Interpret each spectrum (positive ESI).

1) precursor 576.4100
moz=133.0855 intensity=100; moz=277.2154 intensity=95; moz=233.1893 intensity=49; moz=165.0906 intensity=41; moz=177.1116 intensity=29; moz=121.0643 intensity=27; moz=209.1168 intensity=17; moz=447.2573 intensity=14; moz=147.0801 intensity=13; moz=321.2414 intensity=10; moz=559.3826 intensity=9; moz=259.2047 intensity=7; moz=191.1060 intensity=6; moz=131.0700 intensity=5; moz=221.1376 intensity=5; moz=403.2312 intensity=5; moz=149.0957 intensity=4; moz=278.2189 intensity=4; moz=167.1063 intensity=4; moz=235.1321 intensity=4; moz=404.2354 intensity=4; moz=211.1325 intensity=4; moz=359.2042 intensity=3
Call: Fragments with one fitting formula: 133.0855 C6H13O3+, 131.0700 C6H11O3+, 121.0643 C8H9O+. Often a marker: 133.0855 (polyethylene glycol unit); isomers are possible. RT 8.4 min.

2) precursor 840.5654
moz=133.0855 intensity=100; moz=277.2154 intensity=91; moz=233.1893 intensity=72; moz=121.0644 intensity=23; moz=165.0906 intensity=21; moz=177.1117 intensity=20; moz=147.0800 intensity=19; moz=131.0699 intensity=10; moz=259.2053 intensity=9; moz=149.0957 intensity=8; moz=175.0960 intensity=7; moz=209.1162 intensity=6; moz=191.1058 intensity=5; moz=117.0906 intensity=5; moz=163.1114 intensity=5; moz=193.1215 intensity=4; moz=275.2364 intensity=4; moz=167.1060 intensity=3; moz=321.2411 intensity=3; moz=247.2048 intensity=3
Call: Fragments with one fitting formula: 149.0957 C10H13O+, 133.0855 C6H13O3+, 131.0699 C6H11O3+, 121.0644 C8H9O+. Often a marker: 133.0855 (polyethylene glycol unit); isomers are possible. RT 8.4 min.

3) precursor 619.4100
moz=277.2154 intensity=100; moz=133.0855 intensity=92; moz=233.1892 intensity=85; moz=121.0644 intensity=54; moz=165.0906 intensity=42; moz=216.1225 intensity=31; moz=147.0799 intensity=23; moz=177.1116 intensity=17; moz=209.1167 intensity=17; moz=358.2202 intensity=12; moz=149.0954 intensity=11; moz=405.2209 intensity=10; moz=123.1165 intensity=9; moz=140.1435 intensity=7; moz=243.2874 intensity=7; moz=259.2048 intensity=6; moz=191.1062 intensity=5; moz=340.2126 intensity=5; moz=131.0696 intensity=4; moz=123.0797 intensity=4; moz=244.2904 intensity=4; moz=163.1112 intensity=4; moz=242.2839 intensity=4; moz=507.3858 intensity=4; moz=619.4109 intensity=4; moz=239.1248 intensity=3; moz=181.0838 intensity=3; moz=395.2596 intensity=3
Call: Fragments with one fitting formula: 149.0954 C10H13O+, 140.1435 C9H18N+, 133.0855 C6H13O3+, 123.1165 C9H15+, 121.0644 C8H9O+. Often a marker: 133.0855 (polyethylene glycol unit); isomers are possible. RT 8.4 min.

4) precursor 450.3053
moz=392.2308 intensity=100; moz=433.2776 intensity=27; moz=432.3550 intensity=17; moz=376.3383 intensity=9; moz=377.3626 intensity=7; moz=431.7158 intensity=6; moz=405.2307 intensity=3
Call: Not annotated. RT 8.5 min.

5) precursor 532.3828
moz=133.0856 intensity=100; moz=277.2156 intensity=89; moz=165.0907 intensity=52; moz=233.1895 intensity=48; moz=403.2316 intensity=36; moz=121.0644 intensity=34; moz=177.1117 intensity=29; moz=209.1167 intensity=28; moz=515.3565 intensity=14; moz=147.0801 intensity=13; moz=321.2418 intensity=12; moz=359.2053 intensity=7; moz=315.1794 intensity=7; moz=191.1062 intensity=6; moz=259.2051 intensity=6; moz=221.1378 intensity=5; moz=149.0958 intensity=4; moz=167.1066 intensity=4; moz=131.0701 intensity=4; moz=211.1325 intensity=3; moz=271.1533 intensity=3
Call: Fragments with one fitting formula: 133.0856 C6H13O3+, 121.0644 C8H9O+. Often a marker: 133.0856 (polyethylene glycol unit); isomers are possible. RT 8.6 min.

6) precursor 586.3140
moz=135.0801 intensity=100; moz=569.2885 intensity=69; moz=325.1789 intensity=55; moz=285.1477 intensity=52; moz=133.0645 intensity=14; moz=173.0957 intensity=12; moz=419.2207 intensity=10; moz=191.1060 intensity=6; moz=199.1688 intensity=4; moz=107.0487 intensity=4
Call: Fragments with one fitting formula: 135.0801 C9H11O+. RT 8.6 min.

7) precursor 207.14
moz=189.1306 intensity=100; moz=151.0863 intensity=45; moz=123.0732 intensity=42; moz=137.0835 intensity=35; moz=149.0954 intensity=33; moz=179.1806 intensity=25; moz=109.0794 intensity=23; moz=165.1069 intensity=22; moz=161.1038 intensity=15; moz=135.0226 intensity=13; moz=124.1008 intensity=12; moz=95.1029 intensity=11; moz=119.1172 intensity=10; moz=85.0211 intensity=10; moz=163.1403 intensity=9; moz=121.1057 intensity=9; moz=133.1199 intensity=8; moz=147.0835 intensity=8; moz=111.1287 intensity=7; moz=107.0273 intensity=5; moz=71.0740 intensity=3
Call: No annotation. RT 8.7 min.

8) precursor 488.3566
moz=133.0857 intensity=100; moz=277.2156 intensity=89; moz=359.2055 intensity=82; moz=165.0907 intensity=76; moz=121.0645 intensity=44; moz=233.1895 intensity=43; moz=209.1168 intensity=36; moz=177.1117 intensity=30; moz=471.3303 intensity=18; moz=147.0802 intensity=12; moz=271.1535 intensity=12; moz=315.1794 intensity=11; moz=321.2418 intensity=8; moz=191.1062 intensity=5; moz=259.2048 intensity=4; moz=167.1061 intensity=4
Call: Fragments with one fitting formula: 165.0907 C10H13O2+, 133.0857 C6H13O3+, 121.0645 C8H9O+. Often a marker: 133.0857 (polyethylene glycol unit); isomers are possible. RT 8.7 min.

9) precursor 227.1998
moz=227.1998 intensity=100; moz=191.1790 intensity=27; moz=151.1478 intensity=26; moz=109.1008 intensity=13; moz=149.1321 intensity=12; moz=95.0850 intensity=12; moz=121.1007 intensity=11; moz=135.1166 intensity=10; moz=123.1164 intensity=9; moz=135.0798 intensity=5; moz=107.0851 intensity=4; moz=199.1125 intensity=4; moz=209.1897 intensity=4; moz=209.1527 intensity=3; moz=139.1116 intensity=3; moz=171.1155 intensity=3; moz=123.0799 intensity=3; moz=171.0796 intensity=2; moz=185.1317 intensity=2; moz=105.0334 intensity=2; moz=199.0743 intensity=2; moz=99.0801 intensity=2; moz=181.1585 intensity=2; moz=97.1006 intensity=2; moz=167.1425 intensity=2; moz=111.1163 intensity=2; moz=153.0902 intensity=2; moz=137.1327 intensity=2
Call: Fragments with one fitting formula: 167.1425 C11H19O+, 151.1478 C11H19+, 139.1116 C9H15O+, 137.1327 C10H17+, 123.1164 C9H15+, 111.1163 C8H15+, 109.1008 C8H13+, 99.0801 C6H11O+, 97.1006 C7H13+, 95.0850 C7H11+. RT 8.8 min.

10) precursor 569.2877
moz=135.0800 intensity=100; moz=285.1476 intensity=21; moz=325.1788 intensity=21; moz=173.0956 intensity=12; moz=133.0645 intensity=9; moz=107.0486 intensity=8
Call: Fragments with one fitting formula: 135.0800 C9H11O+, 107.0486 C7H7O+. RT 9.0 min.

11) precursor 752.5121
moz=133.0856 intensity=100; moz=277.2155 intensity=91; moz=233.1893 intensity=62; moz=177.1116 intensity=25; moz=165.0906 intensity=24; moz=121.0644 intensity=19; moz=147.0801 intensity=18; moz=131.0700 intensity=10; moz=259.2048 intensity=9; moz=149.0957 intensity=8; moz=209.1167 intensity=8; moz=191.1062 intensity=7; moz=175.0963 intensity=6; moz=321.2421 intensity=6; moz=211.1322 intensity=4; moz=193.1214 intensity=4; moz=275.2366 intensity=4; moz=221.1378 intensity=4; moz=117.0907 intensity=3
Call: Fragments with one fitting formula: 149.0957 C10H13O+, 133.0856 C6H13O3+, 131.0700 C6H11O3+, 121.0644 C8H9O+. Often a marker: 133.0856 (polyethylene glycol unit); isomers are possible. RT 9.1 min.

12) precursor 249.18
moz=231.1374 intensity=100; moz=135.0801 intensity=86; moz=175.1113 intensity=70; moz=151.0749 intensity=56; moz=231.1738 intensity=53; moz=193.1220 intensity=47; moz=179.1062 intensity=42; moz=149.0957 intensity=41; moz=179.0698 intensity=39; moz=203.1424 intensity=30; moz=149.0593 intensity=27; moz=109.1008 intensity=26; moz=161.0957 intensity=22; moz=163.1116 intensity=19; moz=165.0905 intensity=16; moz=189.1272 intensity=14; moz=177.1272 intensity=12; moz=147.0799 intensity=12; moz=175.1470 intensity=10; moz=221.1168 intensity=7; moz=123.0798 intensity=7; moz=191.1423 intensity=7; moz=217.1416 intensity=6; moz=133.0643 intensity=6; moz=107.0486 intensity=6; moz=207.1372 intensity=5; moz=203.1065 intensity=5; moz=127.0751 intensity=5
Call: Unknown. RT 9.1 min.

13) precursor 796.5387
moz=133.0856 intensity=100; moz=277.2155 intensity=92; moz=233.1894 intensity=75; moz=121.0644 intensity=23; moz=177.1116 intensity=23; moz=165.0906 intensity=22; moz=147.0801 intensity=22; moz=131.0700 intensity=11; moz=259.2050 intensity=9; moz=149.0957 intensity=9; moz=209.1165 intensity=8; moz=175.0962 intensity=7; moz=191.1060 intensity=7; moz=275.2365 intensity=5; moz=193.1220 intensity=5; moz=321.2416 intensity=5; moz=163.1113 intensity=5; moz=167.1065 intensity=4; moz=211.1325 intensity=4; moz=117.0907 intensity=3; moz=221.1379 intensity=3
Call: Fragments with one fitting formula: 149.0957 C10H13O+, 133.0856 C6H13O3+, 131.0700 C6H11O3+, 121.0644 C8H9O+. Often a marker: 133.0856 (polyethylene glycol unit); isomers are possible. RT 9.1 min.

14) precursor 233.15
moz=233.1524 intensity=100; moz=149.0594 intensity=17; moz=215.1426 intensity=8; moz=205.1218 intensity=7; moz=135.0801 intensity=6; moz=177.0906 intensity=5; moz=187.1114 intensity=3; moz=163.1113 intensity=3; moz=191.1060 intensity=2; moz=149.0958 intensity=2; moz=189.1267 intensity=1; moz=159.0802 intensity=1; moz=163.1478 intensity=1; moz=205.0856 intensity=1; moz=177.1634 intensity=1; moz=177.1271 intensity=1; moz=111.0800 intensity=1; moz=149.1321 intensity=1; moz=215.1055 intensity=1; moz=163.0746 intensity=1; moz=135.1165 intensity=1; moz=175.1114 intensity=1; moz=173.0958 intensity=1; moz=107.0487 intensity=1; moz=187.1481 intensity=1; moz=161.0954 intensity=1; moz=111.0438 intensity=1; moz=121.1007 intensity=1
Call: Fragments with one fitting formula: 163.1478 C12H19+, 163.1113 C11H15O+, 149.1321 C11H17+, 135.1165 C10H15+, 111.0800 C7H11O+. RT 9.2 min.

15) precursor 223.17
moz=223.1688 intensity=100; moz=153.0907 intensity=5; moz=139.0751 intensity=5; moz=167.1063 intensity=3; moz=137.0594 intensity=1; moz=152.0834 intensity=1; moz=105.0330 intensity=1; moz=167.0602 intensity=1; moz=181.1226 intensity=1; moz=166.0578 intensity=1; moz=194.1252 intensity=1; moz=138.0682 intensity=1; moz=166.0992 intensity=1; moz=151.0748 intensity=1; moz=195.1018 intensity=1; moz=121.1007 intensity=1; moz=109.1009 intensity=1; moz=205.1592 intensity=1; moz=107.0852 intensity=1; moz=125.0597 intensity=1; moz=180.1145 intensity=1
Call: Fragments with one fitting formula: 153.0907 C9H13O2+, 139.0751 C8H11O2+, 125.0597 C7H9O2+, 121.1007 C9H13+, 109.1009 C8H13+, 107.0852 C8H11+. RT 9.2 min.

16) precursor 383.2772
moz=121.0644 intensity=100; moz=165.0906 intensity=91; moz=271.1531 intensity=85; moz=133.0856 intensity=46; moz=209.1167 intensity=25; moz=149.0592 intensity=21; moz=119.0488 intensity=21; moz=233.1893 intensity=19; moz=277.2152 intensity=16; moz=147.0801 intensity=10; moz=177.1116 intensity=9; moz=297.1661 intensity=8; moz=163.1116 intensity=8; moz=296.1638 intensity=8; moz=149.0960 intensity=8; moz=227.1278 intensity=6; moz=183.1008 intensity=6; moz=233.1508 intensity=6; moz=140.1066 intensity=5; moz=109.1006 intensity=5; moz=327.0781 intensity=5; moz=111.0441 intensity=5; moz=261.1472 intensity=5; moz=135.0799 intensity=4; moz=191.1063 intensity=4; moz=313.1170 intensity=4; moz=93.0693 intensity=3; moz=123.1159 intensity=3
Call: Fragments with one fitting formula: 163.1116 C11H15O+, 149.0960 C10H13O+, 140.1066 C8H14NO+, 133.0856 C6H13O3+, 121.0644 C8H9O+, 109.1006 C8H13+. Often a marker: 133.0856 (polyethylene glycol unit); isomers are possible. RT 9.2 min.

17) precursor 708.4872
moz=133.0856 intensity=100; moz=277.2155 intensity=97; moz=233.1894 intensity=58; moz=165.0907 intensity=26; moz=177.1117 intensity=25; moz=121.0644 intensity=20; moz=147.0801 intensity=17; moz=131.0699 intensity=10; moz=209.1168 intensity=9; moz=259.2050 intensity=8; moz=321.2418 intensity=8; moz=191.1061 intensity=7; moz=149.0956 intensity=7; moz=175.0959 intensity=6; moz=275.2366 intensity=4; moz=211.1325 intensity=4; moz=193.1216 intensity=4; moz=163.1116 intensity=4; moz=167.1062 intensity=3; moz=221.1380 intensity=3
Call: Fragments with one fitting formula: 149.0956 C10H13O+, 133.0856 C6H13O3+, 131.0699 C6H11O3+, 121.0644 C8H9O+. Often a marker: 133.0856 (polyethylene glycol unit); isomers are possible. RT 9.2 min.

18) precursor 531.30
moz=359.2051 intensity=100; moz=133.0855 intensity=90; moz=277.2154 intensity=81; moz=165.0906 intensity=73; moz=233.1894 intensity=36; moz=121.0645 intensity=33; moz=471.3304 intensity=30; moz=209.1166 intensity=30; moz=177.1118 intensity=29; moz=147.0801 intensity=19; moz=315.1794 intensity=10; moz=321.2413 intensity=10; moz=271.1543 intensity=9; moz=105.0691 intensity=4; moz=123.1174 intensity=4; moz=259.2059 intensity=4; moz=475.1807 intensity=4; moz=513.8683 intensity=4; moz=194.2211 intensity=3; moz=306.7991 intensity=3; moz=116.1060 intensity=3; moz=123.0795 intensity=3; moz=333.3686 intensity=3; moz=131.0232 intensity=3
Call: Fragments with one fitting formula: 133.0855 C6H13O3+, 121.0645 C8H9O+. Often a marker: 133.0855 (polyethylene glycol unit); isomers are possible. RT 9.3 min.

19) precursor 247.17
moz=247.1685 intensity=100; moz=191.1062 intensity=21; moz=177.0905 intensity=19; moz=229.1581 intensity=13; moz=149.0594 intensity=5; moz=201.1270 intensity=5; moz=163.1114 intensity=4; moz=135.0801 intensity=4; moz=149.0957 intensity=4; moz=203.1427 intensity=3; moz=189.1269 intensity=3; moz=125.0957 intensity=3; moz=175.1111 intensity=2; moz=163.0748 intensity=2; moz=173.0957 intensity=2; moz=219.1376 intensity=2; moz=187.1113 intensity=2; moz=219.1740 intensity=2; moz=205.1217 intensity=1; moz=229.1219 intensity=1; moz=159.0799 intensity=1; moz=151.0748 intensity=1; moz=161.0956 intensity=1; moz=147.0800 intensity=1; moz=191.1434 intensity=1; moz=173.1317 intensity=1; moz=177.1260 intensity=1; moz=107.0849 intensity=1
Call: Fragments with one fitting formula: 163.1114 C11H15O+, 149.0957 C10H13O+, 135.0801 C9H11O+, 125.0957 C8H13O+. RT 9.3 min.

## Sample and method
Sample origin: Homo sapiens
MS platform: LTQ Orbitrap Velos
Study design: Primary human microvascular endothelial cells were infected with icMERS-CoV or mock-treated, and lipids were profiled over a 0 to 48 h time course. The design compares infected cells with time-matched mock controls to capture the host lipidome response.
Treatment: mock infection
Time: 12 h
Extract: MPLEx chloroform phase (lipids)
Material: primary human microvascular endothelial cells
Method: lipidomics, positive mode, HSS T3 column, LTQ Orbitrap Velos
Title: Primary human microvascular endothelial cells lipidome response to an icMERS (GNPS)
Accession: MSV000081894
